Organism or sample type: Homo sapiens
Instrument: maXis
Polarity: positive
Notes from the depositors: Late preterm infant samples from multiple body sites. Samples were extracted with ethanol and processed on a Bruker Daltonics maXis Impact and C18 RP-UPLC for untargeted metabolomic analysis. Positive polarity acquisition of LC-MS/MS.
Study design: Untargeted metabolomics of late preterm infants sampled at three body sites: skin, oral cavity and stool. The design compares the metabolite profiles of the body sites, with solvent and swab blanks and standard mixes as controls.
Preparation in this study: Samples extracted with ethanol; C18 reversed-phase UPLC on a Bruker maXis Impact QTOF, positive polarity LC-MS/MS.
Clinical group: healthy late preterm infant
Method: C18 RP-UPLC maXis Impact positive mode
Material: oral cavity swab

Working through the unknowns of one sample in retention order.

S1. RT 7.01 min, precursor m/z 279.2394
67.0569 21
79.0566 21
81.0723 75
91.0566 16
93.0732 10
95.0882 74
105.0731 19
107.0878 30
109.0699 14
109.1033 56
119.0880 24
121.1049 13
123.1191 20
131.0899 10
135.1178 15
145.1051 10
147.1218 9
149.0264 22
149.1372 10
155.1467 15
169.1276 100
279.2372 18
Not annotated.

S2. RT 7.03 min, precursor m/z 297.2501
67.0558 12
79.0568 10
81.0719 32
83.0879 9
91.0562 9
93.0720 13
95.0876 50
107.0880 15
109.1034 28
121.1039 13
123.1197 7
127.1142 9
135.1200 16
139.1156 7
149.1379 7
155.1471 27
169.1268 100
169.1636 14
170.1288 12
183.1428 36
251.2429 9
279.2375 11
Mass differences fit H2O to 279.2375. Fragments with one fitting formula: 95.0876 C7H11+, 93.0720 C7H9+, 81.0719 C6H9+, 67.0558 C5H7+.

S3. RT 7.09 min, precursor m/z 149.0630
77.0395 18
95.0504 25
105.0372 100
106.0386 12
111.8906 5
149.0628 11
Tentative formulas, best first: C6H13O2S+ (77% of fragment height).

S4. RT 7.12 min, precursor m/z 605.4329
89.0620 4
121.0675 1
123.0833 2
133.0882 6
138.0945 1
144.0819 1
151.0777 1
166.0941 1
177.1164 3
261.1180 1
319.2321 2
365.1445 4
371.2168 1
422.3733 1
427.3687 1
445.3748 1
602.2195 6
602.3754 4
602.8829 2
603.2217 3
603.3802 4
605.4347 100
Fragments with one fitting formula: 89.0620 C4H9O2+.

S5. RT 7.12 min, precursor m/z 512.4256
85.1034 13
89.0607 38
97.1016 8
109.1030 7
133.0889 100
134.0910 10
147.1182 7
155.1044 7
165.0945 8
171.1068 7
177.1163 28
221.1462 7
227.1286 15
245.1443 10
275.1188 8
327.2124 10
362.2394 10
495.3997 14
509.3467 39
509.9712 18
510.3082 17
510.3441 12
Best ion formula, uncertain: C26H58NO8+. A better scan would help confirm this.
Annotated peaks: 85.1034 C6H13+; 89.0607 C4H9O2+; 97.1016 C7H13+; 109.1030 C8H13+; 147.1182 C11H15+; 227.1286 C12H19O4+

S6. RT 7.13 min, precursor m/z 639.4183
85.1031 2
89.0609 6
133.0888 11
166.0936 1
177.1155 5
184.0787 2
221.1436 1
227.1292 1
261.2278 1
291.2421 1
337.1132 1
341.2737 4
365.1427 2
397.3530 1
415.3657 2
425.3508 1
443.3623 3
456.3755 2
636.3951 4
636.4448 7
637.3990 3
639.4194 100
Fragments with one fitting formula: 89.0609 C4H9O2+, 85.1031 C6H13+.

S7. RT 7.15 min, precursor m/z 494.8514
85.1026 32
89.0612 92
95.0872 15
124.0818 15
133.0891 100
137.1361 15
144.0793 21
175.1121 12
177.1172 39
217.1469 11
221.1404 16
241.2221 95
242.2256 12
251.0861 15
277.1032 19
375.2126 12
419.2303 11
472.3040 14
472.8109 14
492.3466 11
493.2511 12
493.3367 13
Fragments with one fitting formula: 95.0872 C7H11+, 89.0612 C4H9O2+, 85.1026 C6H13+.

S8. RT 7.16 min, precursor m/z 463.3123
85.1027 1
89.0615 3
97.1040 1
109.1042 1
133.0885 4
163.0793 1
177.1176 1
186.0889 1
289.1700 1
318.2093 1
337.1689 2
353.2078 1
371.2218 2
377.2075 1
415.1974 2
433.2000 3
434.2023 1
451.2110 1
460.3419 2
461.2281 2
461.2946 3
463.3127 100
Best ion formula, uncertain: C24H44N2NaO5+. This ion alone may not settle the call.
